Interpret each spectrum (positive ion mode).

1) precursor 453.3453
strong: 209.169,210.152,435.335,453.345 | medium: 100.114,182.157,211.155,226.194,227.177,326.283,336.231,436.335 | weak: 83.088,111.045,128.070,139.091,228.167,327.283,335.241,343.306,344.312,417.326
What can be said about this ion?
Ion formula probably C24H45N4O4+. This scan alone may not settle the call. Retention time: 3.3 min.

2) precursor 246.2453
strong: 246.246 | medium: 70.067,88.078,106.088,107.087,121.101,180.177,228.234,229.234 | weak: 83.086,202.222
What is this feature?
Precursor loses H2O to 228.234. Retention time: 4.6 min.

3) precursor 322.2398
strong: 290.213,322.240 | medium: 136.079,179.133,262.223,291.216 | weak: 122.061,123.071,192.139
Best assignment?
Precursor loses CH4O to 290.213. By mass alone: 122.061 C7H8NO+. Retention time: 4.8 min.

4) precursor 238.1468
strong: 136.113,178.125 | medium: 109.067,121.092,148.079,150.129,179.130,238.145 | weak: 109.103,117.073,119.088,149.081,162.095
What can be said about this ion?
Precursor loses C2H4O2 to 178.125. Retention time: 4.9 min.

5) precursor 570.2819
strong: 173.022,385.275 [C25H37O3+ loss of C3H8NO6P] | medium: 88.041,91.057,93.072,98.986,105.071,106.052,117.072,119.088,129.056,131.089,133.104,145.095,159.118,161.135,169.107,171.122,185.132 [C14H17+],311.243,386.283 [C21H41NO3P+ loss of C7H4O6],398.270 [C25H36NO3+ loss of C3H9O6P]
Annotation?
Tentatively the lipid LPS 22:6 (C28H44NO9P, [M+H]+). This scan alone may not settle the call. Retention time: 6.2 min.

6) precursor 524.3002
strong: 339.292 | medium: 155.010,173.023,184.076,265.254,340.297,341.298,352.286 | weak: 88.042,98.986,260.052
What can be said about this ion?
Tentatively the lipid LPS 18:1 (C24H46NO9P, [M+H]+). Retention time: 6.6 min.

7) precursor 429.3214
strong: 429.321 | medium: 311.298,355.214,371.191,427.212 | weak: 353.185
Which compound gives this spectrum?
Ion formula probably C24H45O6+. This scan alone may not settle the call. Retention time: 7.4 min.

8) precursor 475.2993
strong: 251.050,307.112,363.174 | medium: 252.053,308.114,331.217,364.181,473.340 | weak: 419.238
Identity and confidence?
Ion C28H44O4P+, likely [M+H]+ of C28H43O4P; structure open. Retention time: 8.0 min.

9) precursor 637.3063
strong: 581.244 [C29H43O8P2+ loss of C4H8] | medium: 239.052,337.026,393.088 [C15H23O8P2+],394.088,525.188,526.186,582.251 [C29H44O8P2+•],637.310 [precursor] | weak: 469.114 [C21H27O8P2+ loss of C12H24]
Which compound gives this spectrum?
Ion formula probably C33H51O8P2+. Retention time: 8.3 min.
Candidates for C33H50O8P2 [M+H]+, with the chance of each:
CC(C)(C)c1ccc(OP2(=O)OCC3(CO2)COP(=O)(Oc2ccc(C(C)(C)C)cc2C(C)(C)C)OC3)c(C(C)(C)C)c1: 0.47
something else: 0.53

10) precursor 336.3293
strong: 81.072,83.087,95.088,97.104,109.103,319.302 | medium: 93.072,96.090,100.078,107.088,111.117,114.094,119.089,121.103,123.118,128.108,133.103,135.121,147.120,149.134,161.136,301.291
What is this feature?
Precursor loses NH3 to 319.302, H2O + NH3 to 301.291. By mass alone: 111.117 C8H15+. Retention time: 8.8 min.

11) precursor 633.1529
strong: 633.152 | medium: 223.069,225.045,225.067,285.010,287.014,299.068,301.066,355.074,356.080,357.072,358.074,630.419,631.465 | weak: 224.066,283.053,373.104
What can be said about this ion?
Reads as siloxane background ion. Retention time: 9.1 min.

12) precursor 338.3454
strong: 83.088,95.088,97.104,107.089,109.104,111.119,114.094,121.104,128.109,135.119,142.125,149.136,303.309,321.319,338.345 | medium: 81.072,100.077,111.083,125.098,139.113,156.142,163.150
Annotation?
Precursor loses NH3 to 321.319, H2O + NH3 to 303.309. Retention time: 9.2 min.

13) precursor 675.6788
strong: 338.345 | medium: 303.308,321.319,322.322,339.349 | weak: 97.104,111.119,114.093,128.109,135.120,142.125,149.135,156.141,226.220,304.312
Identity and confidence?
Ion formula C44H87N2O2+; adduct and structure open. Another ion of the same compound would help confirm this. Much of the strong signal is not assigned to this ion. Retention time: 9.2 min.

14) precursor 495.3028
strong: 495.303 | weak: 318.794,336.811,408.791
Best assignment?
Ion formula probably C33H39N2O2+. This scan alone may not settle the call. Retention time: 9.3 min.

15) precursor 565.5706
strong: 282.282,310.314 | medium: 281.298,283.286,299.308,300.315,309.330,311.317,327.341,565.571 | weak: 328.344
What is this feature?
Ion formula probably C36H73N2O2+. The call may need more than this one scan. Much of the strong signal is not assigned to this ion. Retention time: 9.5 min.

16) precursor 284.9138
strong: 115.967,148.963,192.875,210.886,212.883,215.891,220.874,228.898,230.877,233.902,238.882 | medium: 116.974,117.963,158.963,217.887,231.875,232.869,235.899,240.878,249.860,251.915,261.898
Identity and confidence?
Reads as inorganic or metal-containing ion. Retention time: 10.6 min.

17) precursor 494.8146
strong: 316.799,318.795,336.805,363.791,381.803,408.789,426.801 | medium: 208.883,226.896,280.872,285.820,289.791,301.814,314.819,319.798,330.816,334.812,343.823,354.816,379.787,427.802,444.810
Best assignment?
Reads as inorganic or metal-containing ion. Retention time: 10.6 min.

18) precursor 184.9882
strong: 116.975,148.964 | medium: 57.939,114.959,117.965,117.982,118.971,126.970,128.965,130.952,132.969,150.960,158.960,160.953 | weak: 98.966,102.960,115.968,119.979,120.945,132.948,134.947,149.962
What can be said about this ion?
Reads as inorganic or metal-containing ion. Retention time: 10.7 min.

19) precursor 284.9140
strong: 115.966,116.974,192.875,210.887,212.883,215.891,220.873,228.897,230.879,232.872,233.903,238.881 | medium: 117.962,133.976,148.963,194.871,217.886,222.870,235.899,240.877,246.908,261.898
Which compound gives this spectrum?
Reads as inorganic or metal-containing ion. Retention time: 11.1 min.

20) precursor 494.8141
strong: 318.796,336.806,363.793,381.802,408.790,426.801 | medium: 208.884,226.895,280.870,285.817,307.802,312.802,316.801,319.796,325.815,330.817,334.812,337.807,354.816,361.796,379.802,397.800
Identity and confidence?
Reads as inorganic or metal-containing ion. Retention time: 11.2 min.

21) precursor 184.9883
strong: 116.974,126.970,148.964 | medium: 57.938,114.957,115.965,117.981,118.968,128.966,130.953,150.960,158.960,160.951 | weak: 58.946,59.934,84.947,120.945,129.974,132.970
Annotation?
Reads as inorganic or metal-containing ion. Retention time: 11.2 min.

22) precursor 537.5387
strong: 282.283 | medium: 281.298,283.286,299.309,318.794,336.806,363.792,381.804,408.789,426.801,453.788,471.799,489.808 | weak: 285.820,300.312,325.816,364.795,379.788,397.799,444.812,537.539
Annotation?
Ion formula C34H69N2O2+; adduct and structure open. This scan alone may not settle the call. Much of the strong signal is not assigned to this ion. Retention time: 11.4 min.

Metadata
Organism: Mus musculus
Mass spectrometer: impact
Method: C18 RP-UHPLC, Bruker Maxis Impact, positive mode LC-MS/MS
Tags: GNPS, Metabolomics, mus musculus
